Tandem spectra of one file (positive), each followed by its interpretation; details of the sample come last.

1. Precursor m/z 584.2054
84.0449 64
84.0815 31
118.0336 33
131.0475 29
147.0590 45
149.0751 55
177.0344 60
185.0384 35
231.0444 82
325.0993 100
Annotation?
Likely formula C21H37N5O10S2 ([M+H]+, ion C21H38N5O10S2+). A better scan would help confirm this. It comes off at 146 s.
Structure candidates for C21H37N5O10S2 [M+H]+, most likely first: CC(C)(CO)C(O)C(=O)NCCC(=O)NCCSSCC(NC(=O)CCC(N)C(=O)O)C(=O)NCC(=O)O (in silico), p=14%; other, p=86%
Assigned peaks: 149.0751: C5H13N2OS+; 147.0590: C5H11N2OS+; 131.0475: C4H7N2O3+; 118.0336: C4H8NOS+; 84.0815: C5H10N+; 84.0449: C4H6NO+

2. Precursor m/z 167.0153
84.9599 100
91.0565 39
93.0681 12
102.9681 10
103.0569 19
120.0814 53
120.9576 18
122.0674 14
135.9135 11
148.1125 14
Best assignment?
Likely inorganic or metal-containing ion. A better scan would help confirm this. It comes off at 91 s.

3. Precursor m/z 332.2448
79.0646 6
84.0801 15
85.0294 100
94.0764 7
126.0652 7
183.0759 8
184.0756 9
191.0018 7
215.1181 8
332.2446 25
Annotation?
Ion formula probably C17H34NO5+. A better scan would help confirm this. It comes off at 165 s.
Assigned peaks: 332.2446: C17H34NO5+ (precursor); 85.0294: C4H5O2+; 84.0801: C5H10N+

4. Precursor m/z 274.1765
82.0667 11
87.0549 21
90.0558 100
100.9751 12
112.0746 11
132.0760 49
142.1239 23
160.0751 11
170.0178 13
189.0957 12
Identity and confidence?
Ion formula probably C12H24N3O4+. Class: Carboxylic acids and derivatives. A better scan would help confirm this. It comes off at 153 s.
Assigned peaks: 142.1239: C8H16NO+; 132.0760: C4H10N3O2+; 90.0558: C3H8NO2+; 87.0549: C3H7N2O+; 82.0667: C5H8N+

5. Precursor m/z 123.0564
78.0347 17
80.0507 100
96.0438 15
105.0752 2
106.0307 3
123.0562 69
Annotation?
[M+H]+ of C6H6N2O; best candidate, uncertain: Nicotinamide, NC(=O)c1cccnc1. A better scan would help confirm this. It comes off at 92 s.
Structure candidates for C6H6N2O [M+H]+, most likely first: Nicotinamide, NC(=O)c1cccnc1, p=67%; other, p=33%
Assigned peaks: 123.0562: C6H7N2O+ (precursor); 96.0438: C5H6NO+; 80.0507: C5H6N+; 78.0347: C5H4N+

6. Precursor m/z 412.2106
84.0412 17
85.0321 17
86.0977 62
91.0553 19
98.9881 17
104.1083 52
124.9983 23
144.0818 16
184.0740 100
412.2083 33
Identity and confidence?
Tentatively the lipid LPC 9:1;O (C17H34NO8P, [M+H]+). A better scan would help confirm this. It comes off at 155 s.
Assigned peaks: 412.2083: C17H35NO8P+ (precursor); 184.0740: C5H15NO4P+; 144.0818: C10H10N+; 104.1083: C5H14NO+; 91.0553: C7H7+; 86.0977: C5H12N+

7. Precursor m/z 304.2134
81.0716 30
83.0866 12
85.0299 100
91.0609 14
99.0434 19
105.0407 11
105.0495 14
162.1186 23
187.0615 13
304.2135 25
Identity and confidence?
Ion formula probably C15H30NO5+. A better scan would help confirm this. It comes off at 157 s.
Assigned peaks: 304.2135: C15H30NO5+ (precursor); 99.0434: C5H7O2+; 85.0299: C4H5O2+; 83.0866: C6H11+; 81.0716: C6H9+

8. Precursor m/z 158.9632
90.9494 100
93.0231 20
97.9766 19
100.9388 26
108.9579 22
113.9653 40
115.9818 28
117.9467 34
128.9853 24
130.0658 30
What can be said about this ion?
Likely inorganic or metal-containing ion. A better scan would help confirm this. It comes off at 120 s.

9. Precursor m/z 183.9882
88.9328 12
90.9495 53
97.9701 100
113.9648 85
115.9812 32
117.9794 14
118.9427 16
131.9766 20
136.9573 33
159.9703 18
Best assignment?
Likely inorganic or metal-containing ion. A better scan would help confirm this. It comes off at 115 s.

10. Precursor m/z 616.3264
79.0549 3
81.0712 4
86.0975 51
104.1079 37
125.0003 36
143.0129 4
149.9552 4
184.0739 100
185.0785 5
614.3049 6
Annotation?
Tentatively the lipid LPC 22:6;O3 (C30H50NO10P, [M+H]+). It comes off at 172 s.
Assigned peaks: 184.0739: C5H15NO4P+; 125.0003: C2H6O4P+; 104.1079: C5H14NO+; 86.0975: C5H12N+

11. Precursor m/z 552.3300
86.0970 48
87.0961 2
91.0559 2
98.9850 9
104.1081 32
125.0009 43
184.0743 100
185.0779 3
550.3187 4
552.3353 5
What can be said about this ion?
Tentatively the lipid PC 18:1;O (C26H50NO9P, [M+H]+). It comes off at 177 s.
Assigned peaks: 552.3353: C26H51NO9P+ (precursor); 184.0743: C5H15NO4P+; 125.0009: C2H6O4P+; 104.1081: C5H14NO+; 98.9850: H4O4P+; 86.0970: C5H12N+

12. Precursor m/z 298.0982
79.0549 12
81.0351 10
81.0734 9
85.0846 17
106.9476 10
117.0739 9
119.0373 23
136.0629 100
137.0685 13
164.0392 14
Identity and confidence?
Tentatively 5'-methylthioadenosine, CSCC1OC(n2cnc3c(N)ncnc32)C(O)C1O or a related isomer (C11H15N5O3S, [M+H]+). A better scan would help confirm this. It comes off at 147 s.
Structure candidates for C11H15N5O3S [M+H]+, most likely first: 5'-methylthioadenosine, CSCC1OC(n2cnc3c(N)ncnc32)C(O)C1O, p=35%; other, p=65%
Assigned peaks: 164.0392: C5H10NO3S+; 136.0629: C5H6N5+; 117.0739: C6H13S+; 81.0351: C5H5O+; 79.0549: C6H7+

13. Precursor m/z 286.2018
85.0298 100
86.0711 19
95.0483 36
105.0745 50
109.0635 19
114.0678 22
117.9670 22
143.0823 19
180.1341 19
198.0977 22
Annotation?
Ion formula probably C15H28NO4+. Some main peaks are unassigned, so the spectrum may be mixed. It comes off at 161 s.

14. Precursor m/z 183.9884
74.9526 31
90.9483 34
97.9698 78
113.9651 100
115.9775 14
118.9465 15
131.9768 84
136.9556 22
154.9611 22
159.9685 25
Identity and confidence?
Likely inorganic or metal-containing ion. It comes off at 137 s.

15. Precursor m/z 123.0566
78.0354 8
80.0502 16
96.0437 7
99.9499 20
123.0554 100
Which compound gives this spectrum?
Likely formula C6H6N2O ([M+H]+, ion C6H7N2O+). It comes off at 160 s.
Structure candidates for C6H6N2O [M+H]+, most likely first: Nicotinamide, NC(=O)c1cccnc1, p=48%; Isonicotinamide, NC(=O)c1ccncc1, p=18%; other, p=34%
Assigned peaks: 123.0554: C6H7N2O+ (precursor); 96.0437: C5H6NO+; 80.0502: C5H6N+; 78.0354: C5H4N+

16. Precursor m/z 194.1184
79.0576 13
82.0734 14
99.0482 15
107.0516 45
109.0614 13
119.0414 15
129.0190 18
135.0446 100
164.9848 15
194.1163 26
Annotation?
Likely formula C11H15NO2 ([M+H]+, ion C11H16NO2+). It comes off at 142 s.
Assigned peaks: 135.0446: C8H7O2+; 107.0516: C7H7O+

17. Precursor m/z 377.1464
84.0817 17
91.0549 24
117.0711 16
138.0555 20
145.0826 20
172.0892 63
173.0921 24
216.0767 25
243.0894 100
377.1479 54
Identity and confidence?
[M+H]+ of C17H20N4O6; best candidate, uncertain: Riboflavin, Cc1cc2nc3c(=O)[nH]c(=O)nc-3n(CC(O)C(O)C(O)CO)c2cc1C. Class: Pteridines and derivatives. It comes off at 152 s.
Structure candidates for C17H20N4O6 [M+H]+, most likely first: Riboflavin, Cc1cc2nc3c(=O)[nH]c(=O)nc-3n(CC(O)C(O)C(O)CO)c2cc1C, p=56%; Cc1ccc2c(nc3c(=O)[nH]c(=O)nc-3n2CC(O)C(O)C(O)CO)c1C, p=10%; other, p=34%
Assigned peaks: 216.0767: C11H10N3O2+; 172.0892: C10H10N3+; 138.0555: C7H8NO2+; 117.0711: C9H9+; 91.0549: C7H7+; 84.0817: C5H10N+

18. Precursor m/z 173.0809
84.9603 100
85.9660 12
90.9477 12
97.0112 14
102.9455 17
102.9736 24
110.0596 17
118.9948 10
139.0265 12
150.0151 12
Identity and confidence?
Ion formula probably C8H13O4+. This ion alone may not settle the call. Some main peaks are unassigned, so the spectrum may be mixed. It comes off at 112 s.

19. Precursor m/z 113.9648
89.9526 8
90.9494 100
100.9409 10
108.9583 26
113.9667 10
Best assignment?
Likely iron adduct ion: FeC2H4NO+. A better scan would help confirm this. It comes off at 150 s.

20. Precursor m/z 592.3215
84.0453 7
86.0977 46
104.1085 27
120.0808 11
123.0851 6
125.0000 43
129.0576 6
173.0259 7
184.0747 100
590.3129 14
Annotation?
Ion formula probably C28H51NO10P+. A better scan would help confirm this. It comes off at 166 s.
Structure candidates for C28H50NO10P [M+H]+, most likely first: 2-(prostaglandin H2)-glycero-3-phosphocholine, CCCCCC(O)C=CC1C2CC(OO2)C1CC=CCCCC(=O)OC(CO)COP(=O)([O-])OCC[N+](C)(C)C, p=24%; 2-(prostaglandin E2)-glycero-3-phosphocholine, CCCCCC(O)C=CC1C(O)CC(=O)C1CC=CCCCC(=O)OC(CO)COP(=O)([O-])OCC[N+](C)(C)C, p=21%; other, p=55%
Assigned peaks: 184.0747: C5H15NO4P+; 125.0000: C2H6O4P+; 120.0808: C8H10N+; 104.1085: C5H14NO+; 86.0977: C5H12N+; 84.0453: C4H6NO+

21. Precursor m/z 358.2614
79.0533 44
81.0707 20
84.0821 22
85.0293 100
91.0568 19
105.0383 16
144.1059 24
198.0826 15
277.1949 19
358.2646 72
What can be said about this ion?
Tentatively the lipid CAR 12:1;O (C19H35NO5, [M+H]+). A better scan would help confirm this. It comes off at 170 s.
Assigned peaks: 358.2646: C19H36NO5+ (precursor); 91.0568: C7H7+; 85.0293: C4H5O2+; 84.0821: C5H10N+; 81.0707: C6H9+; 79.0533: C6H7+

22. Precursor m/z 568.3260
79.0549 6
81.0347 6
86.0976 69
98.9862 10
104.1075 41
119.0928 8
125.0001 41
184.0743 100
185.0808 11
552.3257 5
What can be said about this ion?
Tentatively the lipid PC 18:1;O2 (C26H50NO10P, [M+H]+). It comes off at 166 s.
Assigned peaks: 185.0808: C9H13O4+; 184.0743: C5H15NO4P+; 125.0001: C2H6O4P+; 104.1075: C5H14NO+; 98.9862: H4O4P+; 86.0976: C5H12N+; 81.0347: C5H5O+; 79.0549: C6H7+

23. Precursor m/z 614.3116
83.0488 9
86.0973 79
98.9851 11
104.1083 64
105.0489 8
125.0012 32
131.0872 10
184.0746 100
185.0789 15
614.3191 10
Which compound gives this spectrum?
Ion formula probably C30H49NO10P+. Class: Glycerophospholipids. A better scan would help confirm this. It comes off at 173 s.
Assigned peaks: 614.3191: C30H49NO10P+ (precursor); 184.0746: C5H15NO4P+; 131.0872: C10H11+; 125.0012: C2H6O4P+; 104.1083: C5H14NO+; 98.9851: H4O4P+; 86.0973: C5H12N+; 83.0488: C5H7O+

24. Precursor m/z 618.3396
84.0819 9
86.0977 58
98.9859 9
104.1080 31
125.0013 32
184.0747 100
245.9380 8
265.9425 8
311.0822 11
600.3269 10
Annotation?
Tentatively the lipid PC 22:4;O2 (C30H52NO10P, [M+H]+). It comes off at 166 s.
Assigned peaks: 184.0747: C5H15NO4P+; 125.0013: C2H6O4P+; 104.1080: C5H14NO+; 98.9859: H4O4P+; 86.0977: C5H12N+; 84.0819: C5H10N+

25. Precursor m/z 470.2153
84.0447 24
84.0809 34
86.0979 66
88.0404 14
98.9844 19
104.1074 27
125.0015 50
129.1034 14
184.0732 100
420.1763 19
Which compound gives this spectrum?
Tentatively the lipid PC 11:1;O2 (C19H36NO10P, [M+H]+). It comes off at 149 s.
Assigned peaks: 184.0732: C5H15NO4P+; 125.0015: C2H6O4P+; 104.1074: C5H14NO+; 98.9844: H4O4P+; 88.0404: C3H6NO2+; 86.0979: C5H12N+; 84.0809: C5H10N+; 84.0447: C4H6NO+

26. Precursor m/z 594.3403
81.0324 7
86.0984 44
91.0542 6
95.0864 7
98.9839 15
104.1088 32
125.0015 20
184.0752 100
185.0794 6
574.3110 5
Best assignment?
Ion formula probably C28H53NO10P+. It comes off at 165 s.
Assigned peaks: 125.0015: C2H6O4P+; 104.1088: C5H14NO+; 98.9839: H4O4P+; 95.0864: C7H11+; 91.0542: C7H7+; 86.0984: C5H12N+; 81.0324: C5H5O+

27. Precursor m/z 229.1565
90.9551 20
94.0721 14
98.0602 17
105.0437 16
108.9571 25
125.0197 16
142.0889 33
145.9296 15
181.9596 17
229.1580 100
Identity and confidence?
Ion formula probably C11H21N2O3+. A better scan would help confirm this. Some main peaks are unassigned, so the spectrum may be mixed. It comes off at 140 s.

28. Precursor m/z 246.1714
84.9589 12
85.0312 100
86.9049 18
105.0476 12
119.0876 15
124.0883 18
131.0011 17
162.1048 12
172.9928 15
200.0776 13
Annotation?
Ion formula C12H24NO4+; adduct and structure open. A better scan would help confirm this. Some main peaks are unassigned, so the spectrum may be mixed. It comes off at 150 s.

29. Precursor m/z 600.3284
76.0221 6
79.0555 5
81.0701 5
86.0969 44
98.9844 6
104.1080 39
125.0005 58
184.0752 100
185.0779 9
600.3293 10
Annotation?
Ion formula C30H51NO9P+; adduct and structure open. Class: Glycerophospholipids. It comes off at 178 s.
Assigned peaks: 600.3293: C30H51NO9P+ (precursor); 125.0005: C2H6O4P+; 104.1080: C5H14NO+; 98.9844: H4O4P+; 86.0969: C5H12N+; 81.0701: C6H9+; 79.0555: C6H7+

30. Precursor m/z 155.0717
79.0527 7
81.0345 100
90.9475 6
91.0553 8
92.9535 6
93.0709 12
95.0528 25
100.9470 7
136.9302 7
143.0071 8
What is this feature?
Ion formula probably C8H11O3+. A better scan would help confirm this. It comes off at 152 s.
Assigned peaks: 93.0709: C7H9+; 91.0553: C7H7+; 81.0345: C5H5O+

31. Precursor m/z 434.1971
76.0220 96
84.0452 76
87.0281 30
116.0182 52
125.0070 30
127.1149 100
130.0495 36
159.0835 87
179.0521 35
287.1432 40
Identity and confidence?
Likely formula C18H31N3O7S ([M+H]+, ion C18H32N3O7S+). Class: Carboxylic acids and derivatives. It comes off at 159 s.
Structure candidates for C18H31N3O7S [M+H]+, most likely first: CCCCCC(=O)CCSCC(NC(=O)CCC(N)C(=O)O)C(=O)NCC(=O)O (in silico), p=15%; CCCCCC(CC=O)SCC(NC(=O)CCC(N)C(=O)O)C(=O)NCC(=O)O, p=11%; other, p=74%
Assigned peaks: 130.0495: C5H8NO3+; 125.0070: C6H5OS+; 116.0182: C4H6NOS+; 87.0281: C4H7S+; 84.0452: C4H6NO+; 76.0220: C2H6NS+

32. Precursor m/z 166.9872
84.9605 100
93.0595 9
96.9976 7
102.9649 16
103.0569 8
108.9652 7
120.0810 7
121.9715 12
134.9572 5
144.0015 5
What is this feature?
Likely inorganic or metal-containing ion. A better scan would help confirm this. It comes off at 124 s.

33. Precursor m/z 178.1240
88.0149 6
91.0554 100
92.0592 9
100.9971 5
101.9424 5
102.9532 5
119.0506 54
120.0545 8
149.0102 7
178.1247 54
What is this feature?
Ion formula probably C11H16NO+. A better scan would help confirm this. It comes off at 140 s.
Assigned peaks: 178.1247: C11H16NO+ (precursor); 119.0506: C8H7O+; 91.0554: C7H7+

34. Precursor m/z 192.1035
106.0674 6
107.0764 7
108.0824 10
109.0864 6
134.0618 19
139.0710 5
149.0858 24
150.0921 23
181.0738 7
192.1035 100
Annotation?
Ion formula probably C11H14NO2+. A better scan would help confirm this. It comes off at 154 s.
Assigned peaks: 192.1035: C11H14NO2+ (precursor); 150.0921: C9H12NO+; 134.0618: C8H8NO+; 108.0824: C7H10N+; 106.0674: C7H8N+

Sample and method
Acquired on: maXis
Run details: run type: pooled QC
Data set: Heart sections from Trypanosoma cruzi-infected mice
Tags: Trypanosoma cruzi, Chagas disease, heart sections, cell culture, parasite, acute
